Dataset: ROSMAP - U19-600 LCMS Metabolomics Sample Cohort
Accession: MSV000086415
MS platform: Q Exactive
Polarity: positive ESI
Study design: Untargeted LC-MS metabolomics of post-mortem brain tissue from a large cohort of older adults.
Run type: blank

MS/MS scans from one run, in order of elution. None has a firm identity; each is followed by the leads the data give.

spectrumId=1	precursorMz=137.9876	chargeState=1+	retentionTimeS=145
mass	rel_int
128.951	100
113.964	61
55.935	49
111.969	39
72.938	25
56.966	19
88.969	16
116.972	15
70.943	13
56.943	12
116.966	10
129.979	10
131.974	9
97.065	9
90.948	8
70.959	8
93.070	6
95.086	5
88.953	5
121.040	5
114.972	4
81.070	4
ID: Reads as inorganic or metal-containing ion.

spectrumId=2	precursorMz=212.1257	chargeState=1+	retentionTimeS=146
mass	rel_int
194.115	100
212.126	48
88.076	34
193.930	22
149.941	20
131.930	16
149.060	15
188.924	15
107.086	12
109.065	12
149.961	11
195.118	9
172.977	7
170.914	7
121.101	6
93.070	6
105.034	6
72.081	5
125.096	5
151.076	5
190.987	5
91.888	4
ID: Precursor loses H2O to 194.115. Candidate ion formulas, none certain: C9H19NNaO3+ (score 0.15, explains 48%). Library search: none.

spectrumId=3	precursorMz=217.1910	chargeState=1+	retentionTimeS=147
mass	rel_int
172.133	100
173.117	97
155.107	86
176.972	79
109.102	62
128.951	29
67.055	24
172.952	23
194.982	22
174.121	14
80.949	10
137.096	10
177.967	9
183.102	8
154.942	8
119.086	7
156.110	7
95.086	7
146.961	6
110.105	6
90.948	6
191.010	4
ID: Best ion formula, uncertain: C11H25N2O2+. Another ion of the same compound would help confirm this. Some main peaks are unassigned, so the spectrum may be mixed.
